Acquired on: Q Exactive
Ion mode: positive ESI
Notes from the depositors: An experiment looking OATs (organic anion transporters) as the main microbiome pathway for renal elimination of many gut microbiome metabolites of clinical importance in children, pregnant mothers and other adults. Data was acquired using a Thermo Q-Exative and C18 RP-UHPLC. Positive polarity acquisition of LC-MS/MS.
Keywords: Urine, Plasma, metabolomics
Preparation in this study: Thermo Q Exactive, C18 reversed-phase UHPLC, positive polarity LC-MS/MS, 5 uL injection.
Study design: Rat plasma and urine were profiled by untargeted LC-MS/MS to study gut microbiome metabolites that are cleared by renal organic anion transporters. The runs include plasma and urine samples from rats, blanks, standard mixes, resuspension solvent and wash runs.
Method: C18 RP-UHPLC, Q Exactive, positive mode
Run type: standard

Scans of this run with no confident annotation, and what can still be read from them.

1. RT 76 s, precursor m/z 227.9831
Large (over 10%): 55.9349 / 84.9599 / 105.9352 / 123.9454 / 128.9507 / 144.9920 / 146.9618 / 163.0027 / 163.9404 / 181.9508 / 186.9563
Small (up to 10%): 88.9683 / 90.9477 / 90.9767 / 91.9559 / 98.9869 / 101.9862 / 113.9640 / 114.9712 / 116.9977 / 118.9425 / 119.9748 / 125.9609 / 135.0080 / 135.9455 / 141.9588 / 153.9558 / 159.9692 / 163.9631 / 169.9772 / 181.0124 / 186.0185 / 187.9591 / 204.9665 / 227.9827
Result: Reads as inorganic or metal-containing ion. Estimated probability 0.80.

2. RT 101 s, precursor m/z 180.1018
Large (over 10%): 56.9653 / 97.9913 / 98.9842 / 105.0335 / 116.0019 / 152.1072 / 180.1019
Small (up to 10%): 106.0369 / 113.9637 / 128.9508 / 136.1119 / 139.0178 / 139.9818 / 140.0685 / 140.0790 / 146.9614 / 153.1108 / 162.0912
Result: C10H14NO2+; most likely C10H13NO2 as [M+H]+. No structure assigned.

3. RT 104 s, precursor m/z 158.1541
Large (over 10%): 72.0811 [C4H10N+ (C5H10O lost)] / 102.0914 [C5H12NO+ (C4H8 lost)] / 116.0711 / 118.0864 / 158.1541 [C9H20NO+ (precursor)]
Small (up to 10%): 51.8951 / 56.9655 / 57.0705 / 61.0401 / 72.0449 [C3H6NO+ (C6H14 lost)] / 74.8853 / 76.0402 / 90.9769 / 95.0860 [C7H11+ (C2H9NO lost)] / 97.9917 / 100.0754 [C5H10NO+ (C4H10 lost)] / 115.9637 / 116.1076 [C6H14NO+ (C3H6 lost)] / 137.0931
Result: C9H20NO+; most likely C9H19NO as [M+H]+. No structure assigned. Estimated probability 0.70.

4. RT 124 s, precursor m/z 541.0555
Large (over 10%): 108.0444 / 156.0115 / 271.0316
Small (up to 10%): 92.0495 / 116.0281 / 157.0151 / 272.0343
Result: Possibly a dimer of the ion at 271.0316. No formula scored well. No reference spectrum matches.

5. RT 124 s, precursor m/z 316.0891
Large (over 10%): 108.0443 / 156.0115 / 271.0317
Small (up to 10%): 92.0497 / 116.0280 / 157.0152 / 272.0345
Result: Mass differences fit C2H7N to 271.0317. No formula scored well. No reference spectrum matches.

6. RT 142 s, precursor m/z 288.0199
Large (over 10%): 92.0495 [C6H6N+] / 108.0444 [C6H6NO+] / 156.0115 [C6H6NO2S+] / 158.0069
Small (up to 10%): 68.0499 / 109.0479 / 110.0601 / 132.0138 / 157.0151 / 288.0202 [C10H11ClN3O3S+ (precursor)]
Result: Tentatively Cc1onc(NS(=O)(=O)c2ccc(N)cc2)c1Cl (C10H10ClN3O3S, [M+H]+). Estimated probability 0.67.
Candidates for C10H10ClN3O3S [M+H]+, with the chance of each: Cc1onc(NS(=O)(=O)c2ccc(N)cc2)c1Cl 0.67; other 0.33

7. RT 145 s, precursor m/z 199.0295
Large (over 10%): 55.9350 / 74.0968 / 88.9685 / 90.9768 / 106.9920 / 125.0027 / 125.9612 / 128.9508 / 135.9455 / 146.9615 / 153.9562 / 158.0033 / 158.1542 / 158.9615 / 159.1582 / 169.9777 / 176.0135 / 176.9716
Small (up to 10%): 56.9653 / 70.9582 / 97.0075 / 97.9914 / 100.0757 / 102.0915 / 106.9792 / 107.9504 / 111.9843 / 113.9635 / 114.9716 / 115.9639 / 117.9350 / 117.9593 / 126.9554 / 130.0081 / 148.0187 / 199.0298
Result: Reads as iron adduct ion (FeC7H13NO2+). Estimated probability 0.97.

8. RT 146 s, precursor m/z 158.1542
Large (over 10%): 72.0811 [C4H10N+ (C5H10O lost)] / 102.0914 [C5H12NO+ (C4H8 lost)] / 116.0706 / 118.0864 / 158.1542 [C9H20NO+ (precursor)]
Small (up to 10%): 52.0301 / 56.9653 / 70.0656 / 72.0445 [C3H6NO+ (C6H14 lost)] / 76.0396 / 93.0088 / 97.9913 / 98.0599 / 116.1068 [C6H14NO+ (C3H6 lost)] / 117.0287 / 139.1500
Result: C9H20NO+; most likely C9H19NO as [M+H]+. No structure assigned. Estimated probability 0.72.

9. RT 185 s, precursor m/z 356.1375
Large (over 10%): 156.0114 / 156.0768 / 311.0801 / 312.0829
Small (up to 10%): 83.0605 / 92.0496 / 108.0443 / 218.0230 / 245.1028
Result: Mass differences fit C2H7N to 311.0801. No formula scored well. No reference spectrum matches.

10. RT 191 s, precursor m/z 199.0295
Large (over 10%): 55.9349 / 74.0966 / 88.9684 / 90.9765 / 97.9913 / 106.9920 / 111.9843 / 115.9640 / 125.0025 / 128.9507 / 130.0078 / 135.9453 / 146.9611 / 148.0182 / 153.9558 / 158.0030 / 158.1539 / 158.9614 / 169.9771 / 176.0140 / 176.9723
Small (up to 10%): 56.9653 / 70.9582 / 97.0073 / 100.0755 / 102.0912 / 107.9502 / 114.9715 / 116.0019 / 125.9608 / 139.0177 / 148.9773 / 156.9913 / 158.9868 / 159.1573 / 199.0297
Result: Reads as iron adduct ion (FeC7H13NO2+). Estimated probability 0.97.

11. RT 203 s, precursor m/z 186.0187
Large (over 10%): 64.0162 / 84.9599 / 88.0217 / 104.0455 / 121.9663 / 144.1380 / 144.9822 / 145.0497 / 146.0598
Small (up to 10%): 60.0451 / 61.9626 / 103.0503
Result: No formula scored well. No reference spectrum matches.

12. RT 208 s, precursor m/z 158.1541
Large (over 10%): 72.0811 [C4H10N+ (C5H10O lost)] / 76.0395 / 116.0705 / 118.0863 / 158.1541 [C9H20NO+ (precursor)]
Small (up to 10%): 56.9653 / 57.0703 / 62.0617 / 70.0656 / 71.0864 / 74.0368 / 98.0954 / 100.0756 [C5H10NO+ (C4H10 lost)] / 102.0910 [C5H12NO+ (C4H8 lost)] / 116.1073 [C6H14NO+ (C3H6 lost)]
Result: C9H20NO+; most likely C9H19NO as [M+H]+. No structure assigned. Estimated probability 0.72.

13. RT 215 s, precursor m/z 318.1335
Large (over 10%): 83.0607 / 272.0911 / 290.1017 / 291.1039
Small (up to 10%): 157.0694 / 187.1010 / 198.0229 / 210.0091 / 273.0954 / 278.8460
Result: Mass differences fit C2H4 to 290.1017, C2H6O to 272.0911. No formula scored well. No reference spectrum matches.

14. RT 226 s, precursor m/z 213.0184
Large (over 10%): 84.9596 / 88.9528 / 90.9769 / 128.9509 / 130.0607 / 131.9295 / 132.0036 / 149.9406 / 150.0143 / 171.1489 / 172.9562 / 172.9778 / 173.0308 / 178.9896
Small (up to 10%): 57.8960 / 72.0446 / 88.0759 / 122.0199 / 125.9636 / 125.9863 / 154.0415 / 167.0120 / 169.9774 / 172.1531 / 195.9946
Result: No formula scored well. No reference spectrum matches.

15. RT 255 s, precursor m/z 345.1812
Large (over 10%): 268.0966 [C16H14NO3+ (C3H11NO lost)] / 269.0998 / 286.1070 [C16H16NO4+ (C3H9N lost)] / 300.1225 [C17H18NO4+ (C2H7N lost)]
Small (up to 10%): 287.1104
Result: Best ion formula, uncertain: C19H25N2O4+. Estimated probability 0.77.
Candidates for C19H21NO4 [M+NH4]+, with the chance of each: CCCOC(=O)c1cccc(N2C(=O)C3C4CCC(C4)C3C2=O)c1 0.12; CC(C)OC(=O)c1cccc(N2C(=O)C3C4CCC(C4)C3C2=O)c1 0.08; CC(C)OC(=O)c1cc2cc3c4c(c2oc1=O)CCCN4CCC3 0.04; other 0.76
